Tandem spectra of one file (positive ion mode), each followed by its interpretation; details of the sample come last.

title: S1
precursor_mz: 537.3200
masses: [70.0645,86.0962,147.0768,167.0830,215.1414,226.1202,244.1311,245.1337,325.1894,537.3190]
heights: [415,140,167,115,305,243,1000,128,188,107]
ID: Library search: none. No formula scored well. Low-mass fragments fit 147.0768 C5H11N2O3+, 86.0962 C5H12N+. It comes off at 337 s.

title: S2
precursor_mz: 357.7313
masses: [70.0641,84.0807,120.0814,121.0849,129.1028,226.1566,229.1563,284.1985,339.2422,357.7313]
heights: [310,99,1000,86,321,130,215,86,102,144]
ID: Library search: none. No formula scored well. Low-mass fragments fit 129.1028 C6H13N2O+, 84.0807 C5H10N+. It comes off at 343 s.

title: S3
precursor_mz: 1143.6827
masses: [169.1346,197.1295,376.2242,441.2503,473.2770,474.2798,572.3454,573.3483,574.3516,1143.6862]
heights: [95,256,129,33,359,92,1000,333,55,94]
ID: Ion formula C60H91N10O12+; adduct and structure open. Some main peaks are unassigned, so the spectrum may be mixed. It comes off at 349 s.

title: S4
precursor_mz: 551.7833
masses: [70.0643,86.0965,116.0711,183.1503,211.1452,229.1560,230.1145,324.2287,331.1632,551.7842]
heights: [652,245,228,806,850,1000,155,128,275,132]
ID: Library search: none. No formula scored well. Low-mass fragments fit 116.0711 C5H10NO2+, 86.0965 C5H12N+. Possible markers: 86.0965 (leucine or isoleucine immonium). It comes off at 356 s.

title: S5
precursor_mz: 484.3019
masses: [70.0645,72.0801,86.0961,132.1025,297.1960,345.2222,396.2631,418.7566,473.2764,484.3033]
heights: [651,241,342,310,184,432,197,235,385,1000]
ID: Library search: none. No formula scored well. Low-mass fragments fit 132.1025 C6H14NO2+, 86.0961 C5H12N+. Possible markers: 86.0961 (leucine or isoleucine immonium). It comes off at 357 s.

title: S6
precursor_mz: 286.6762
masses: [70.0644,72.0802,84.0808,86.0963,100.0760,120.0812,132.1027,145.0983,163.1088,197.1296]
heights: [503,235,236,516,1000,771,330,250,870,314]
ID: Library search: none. No formula scored well. Low-mass fragments fit 86.0963 C5H12N+, 84.0808 C5H10N+. Possible markers: 86.0963 (leucine or isoleucine immonium), 84.0808 (lysine or pipecolate immonium). It comes off at 358 s.

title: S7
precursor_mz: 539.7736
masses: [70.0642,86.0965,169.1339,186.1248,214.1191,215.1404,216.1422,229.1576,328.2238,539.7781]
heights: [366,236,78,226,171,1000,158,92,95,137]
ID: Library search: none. No formula scored well. Low-mass fragments fit 86.0965 C5H12N+. Possible markers: 86.0965 (leucine or isoleucine immonium). It comes off at 359 s.

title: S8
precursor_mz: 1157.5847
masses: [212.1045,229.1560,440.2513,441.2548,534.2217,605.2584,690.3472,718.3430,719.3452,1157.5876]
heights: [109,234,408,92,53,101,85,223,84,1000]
assignment: ["C9H14N3O3+","C11H21N2O3+",null,null,null,null,null,null,null,"precursor"]
ID: Ion formula probably C53H81N12O17+. It comes off at 369 s.

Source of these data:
Species: Burkholderia
MS platform: impact
Sample metadata: time: 48 h; extract: solid-phase extraction; medium: LB; strain: Burkholderia thailandensis E264
Data set: Burkholderia trimethoprim LB
MassIVE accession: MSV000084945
